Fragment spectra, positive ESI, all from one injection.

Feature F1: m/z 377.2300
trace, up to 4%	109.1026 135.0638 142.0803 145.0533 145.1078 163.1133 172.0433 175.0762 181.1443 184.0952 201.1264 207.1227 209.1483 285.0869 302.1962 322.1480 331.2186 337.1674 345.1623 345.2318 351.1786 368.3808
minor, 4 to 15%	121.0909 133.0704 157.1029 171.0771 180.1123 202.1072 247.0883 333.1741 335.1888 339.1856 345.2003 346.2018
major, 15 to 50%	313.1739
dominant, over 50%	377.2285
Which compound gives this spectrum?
Ion formula probably C20H34NaO5+. A better scan would help confirm this. RT 369 s.

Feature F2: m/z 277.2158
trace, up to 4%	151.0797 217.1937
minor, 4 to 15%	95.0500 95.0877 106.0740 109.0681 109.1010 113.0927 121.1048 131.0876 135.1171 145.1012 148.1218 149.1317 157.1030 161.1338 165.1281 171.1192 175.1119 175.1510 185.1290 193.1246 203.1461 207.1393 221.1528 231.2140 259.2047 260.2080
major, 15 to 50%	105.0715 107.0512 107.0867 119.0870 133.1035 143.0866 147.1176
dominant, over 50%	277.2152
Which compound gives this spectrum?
Ion formula C18H29O2+; adduct and structure open. RT 377 s.

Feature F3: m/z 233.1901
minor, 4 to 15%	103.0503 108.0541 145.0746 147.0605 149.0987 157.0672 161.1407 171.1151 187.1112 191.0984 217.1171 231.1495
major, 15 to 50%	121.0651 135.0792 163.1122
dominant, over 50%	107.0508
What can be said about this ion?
Ion formula probably C16H25O+. The call may need more than this one scan. Much of the strong signal is not assigned to this ion. RT 379 s.

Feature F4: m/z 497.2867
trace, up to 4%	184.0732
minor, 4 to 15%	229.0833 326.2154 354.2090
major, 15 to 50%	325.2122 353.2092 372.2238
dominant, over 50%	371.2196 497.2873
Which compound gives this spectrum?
Ion C28H42NaO6+, likely [M+Na]+ of C28H42O6; structure open. Class: Prenol lipids. Estimated probability 0.85. RT 382 s.
Annotated peaks: 229.0833 C12H14NaO3+ | 353.2092 C21H30NaO3+ loss of C7H12O3 | 371.2196 C21H32NaO4+ loss of C7H10O2 | 497.2873 C28H42NaO6+ precursor

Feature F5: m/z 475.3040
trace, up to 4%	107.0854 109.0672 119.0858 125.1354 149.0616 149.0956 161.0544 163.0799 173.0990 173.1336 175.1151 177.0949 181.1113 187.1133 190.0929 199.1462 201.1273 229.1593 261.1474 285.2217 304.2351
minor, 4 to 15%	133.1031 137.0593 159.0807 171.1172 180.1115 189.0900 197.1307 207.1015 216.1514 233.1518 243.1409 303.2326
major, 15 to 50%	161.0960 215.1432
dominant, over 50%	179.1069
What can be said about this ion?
Ion formula probably C28H43O6+. Estimated probability 0.80. RT 382 s.
Annotated peaks: 137.0593 C8H9O2+ | 159.0807 C11H11O+ | 161.0960 C11H13O+ | 171.1172 C13H15+ | 179.1069 C11H15O2+ | 207.1015 C12H15O3+ | 215.1432 C15H19O+ | 303.2326 C20H31O2+ loss of C8H12O4

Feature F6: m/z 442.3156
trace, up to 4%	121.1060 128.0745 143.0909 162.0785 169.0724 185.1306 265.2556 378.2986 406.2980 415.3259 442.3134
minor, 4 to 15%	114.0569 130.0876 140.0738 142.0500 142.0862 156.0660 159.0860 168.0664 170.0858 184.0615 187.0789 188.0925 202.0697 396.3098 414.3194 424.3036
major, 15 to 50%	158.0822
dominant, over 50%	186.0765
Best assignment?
Ion formula probably C24H44NO6+. Estimated probability 0.78. RT 383 s.
Annotated peaks: 130.0876 C6H12NO2+ | 142.0500 C6H8NO3+ | 142.0862 C7H12NO2+ | 156.0660 C7H10NO3+ | 158.0822 C7H12NO3+ | 168.0664 C8H10NO3+ | 184.0615 C8H10NO4+ | 186.0765 C8H12NO4+ | 188.0925 C8H14NO4+ | 396.3098 C23H42NO4+ loss of CH2O2 | 442.3134 C24H44NO6+ precursor

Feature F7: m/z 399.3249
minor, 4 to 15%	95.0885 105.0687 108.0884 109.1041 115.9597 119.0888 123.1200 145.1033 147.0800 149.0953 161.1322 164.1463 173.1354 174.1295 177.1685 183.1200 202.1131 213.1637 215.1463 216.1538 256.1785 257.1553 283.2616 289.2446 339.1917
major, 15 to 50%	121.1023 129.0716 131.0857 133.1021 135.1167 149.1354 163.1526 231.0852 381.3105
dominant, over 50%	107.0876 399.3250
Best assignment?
Ion formula probably C27H43O2+. A better scan would help confirm this. RT 386 s.

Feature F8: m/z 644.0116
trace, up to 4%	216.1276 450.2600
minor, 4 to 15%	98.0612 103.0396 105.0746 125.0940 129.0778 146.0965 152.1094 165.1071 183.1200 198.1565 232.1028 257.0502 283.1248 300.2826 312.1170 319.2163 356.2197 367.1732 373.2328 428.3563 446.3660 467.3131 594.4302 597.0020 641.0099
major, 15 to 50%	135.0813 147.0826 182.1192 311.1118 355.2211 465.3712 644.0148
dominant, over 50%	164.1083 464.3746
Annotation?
Small ions: 164.1083 C10H14NO+, 146.0965 C10H12N+, 135.0813 C9H11O+. RT 388 s.

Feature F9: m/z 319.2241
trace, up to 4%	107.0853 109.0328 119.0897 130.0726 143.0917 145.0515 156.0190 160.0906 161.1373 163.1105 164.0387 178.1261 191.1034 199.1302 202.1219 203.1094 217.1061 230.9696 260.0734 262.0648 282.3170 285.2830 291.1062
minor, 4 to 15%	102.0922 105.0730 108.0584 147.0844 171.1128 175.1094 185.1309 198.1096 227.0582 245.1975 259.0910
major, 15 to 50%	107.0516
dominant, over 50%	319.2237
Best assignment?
Ion formula C18H32NaO3+; adduct and structure open. This ion alone may not settle the call. RT 390 s.

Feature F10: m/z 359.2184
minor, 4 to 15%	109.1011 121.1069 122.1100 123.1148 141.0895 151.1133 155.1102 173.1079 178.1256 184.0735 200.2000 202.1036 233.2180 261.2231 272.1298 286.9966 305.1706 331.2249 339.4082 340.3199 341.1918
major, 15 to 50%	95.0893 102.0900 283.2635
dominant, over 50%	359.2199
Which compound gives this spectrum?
Ion formula probably C20H32NaO4+. RT 391 s.

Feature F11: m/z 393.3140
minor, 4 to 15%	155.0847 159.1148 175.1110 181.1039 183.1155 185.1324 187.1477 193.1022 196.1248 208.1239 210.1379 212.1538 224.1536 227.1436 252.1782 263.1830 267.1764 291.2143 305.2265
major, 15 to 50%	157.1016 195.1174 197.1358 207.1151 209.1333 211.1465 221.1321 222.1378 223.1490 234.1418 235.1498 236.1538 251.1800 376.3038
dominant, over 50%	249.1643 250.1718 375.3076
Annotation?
Ion formula probably C28H41O+. Estimated probability 0.86. RT 393 s.
Annotated peaks: 157.1016 C12H13+ | 185.1324 C14H17+ | 187.1477 C14H19+ | 193.1022 C15H13+ | 195.1174 C15H15+ loss of C13H26O | 209.1333 C16H17+ loss of C12H24O | 221.1321 C17H17+ loss of C11H24O | 223.1490 C17H19+ loss of C11H22O | 227.1436 C16H19O+ loss of C12H22 | 234.1418 C18H18+• | 235.1498 C18H19+ loss of C10H22O | 249.1643 C19H21+ loss of C9H20O | 250.1718 C19H22+• | 251.1800 C19H23+ loss of C9H18O | 267.1764 C19H23O+ loss of C9H18 | 305.2265 C23H29+ loss of C5H12O | 375.3076 C28H39+ loss of H2O

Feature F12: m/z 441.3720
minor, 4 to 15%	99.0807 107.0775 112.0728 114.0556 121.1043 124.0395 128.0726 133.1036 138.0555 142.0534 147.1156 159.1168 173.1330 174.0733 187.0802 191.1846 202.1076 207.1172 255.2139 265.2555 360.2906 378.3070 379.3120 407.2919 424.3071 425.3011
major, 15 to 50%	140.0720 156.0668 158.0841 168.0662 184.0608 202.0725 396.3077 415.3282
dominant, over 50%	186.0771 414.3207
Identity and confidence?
Small ions: 173.1330 C13H17+, 159.1168 C12H15+, 156.0668 C7H10NO3+, 140.0720 C7H10NO2+, 114.0556 C5H8NO2+. RT 393 s.

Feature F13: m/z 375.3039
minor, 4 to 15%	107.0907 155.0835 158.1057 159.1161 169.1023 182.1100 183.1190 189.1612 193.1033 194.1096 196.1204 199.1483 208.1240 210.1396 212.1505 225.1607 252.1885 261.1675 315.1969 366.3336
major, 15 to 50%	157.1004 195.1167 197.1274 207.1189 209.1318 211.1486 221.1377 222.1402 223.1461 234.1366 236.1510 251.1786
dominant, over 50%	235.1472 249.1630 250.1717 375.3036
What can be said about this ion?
Ion formula probably C28H39+. This ion alone may not settle the call. Estimated probability 0.83. RT 394 s.
Annotated peaks: 169.1023 C13H13+ | 195.1167 C15H15+ loss of C13H24 | 199.1483 C15H19+ loss of C13H20 | 207.1189 C16H15+ loss of C12H24 | 209.1318 C16H17+ loss of C12H22 | 211.1486 C16H19+ loss of C12H20 | 222.1402 C17H18+• | 249.1630 C19H21+ loss of C9H18 | 250.1717 C19H22+• | 251.1786 C19H23+ loss of C9H16 | 252.1885 C19H24+• | 375.3036 C28H39+ precursor

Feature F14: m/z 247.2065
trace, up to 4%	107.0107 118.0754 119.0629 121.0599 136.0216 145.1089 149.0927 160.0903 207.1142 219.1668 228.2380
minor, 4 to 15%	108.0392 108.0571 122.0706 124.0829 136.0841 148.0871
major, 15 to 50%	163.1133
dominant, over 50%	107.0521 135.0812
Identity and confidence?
Small ions: 163.1133 C11H15O+. RT 398 s.

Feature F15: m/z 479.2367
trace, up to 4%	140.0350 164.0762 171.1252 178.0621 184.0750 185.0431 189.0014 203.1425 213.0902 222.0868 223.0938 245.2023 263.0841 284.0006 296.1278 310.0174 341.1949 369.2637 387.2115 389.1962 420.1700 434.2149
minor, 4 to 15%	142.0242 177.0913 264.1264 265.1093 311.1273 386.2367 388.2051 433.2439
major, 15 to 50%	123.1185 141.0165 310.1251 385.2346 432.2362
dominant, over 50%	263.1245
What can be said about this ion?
Ion formula probably C22H36N2NaO8+. Estimated probability 0.77. RT 404 s.
Annotated peaks: 141.0165 C4H6NaO4+ | 177.0913 C11H13O2+ | 265.1093 C14H17O5+ | 310.1251 C13H21NNaO6+ loss of C9H15NO2

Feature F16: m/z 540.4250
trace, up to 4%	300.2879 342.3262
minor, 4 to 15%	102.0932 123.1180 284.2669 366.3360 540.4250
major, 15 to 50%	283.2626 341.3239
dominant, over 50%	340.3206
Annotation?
Ion C31H58NO6+, likely [M+H]+ of C31H57NO6; structure open. Class: Fatty Acyls. Estimated probability 0.81. RT 409 s.
Ranked candidates for C31H57NO6 [M+H]+: CCCCCCCCCCCCCCCC(=O)OCCN1C(C)(C)CC(OC(=O)CCC(=O)O)CC1(C)C (in silico) (0.23) | other (0.77)
Annotated peaks: 123.1180 C9H15+ | 283.2626 C18H35O2+ | 340.3206 C21H42NO2+ | 366.3360 C23H44NO2+ loss of C8H14O4 | 540.4250 C31H58NO6+ precursor

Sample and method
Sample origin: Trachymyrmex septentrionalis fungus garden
Acquired on: maXis
Method: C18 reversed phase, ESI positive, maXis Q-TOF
Extract: dichloromethane:methanol 2:1
Material: fungus garden
Study: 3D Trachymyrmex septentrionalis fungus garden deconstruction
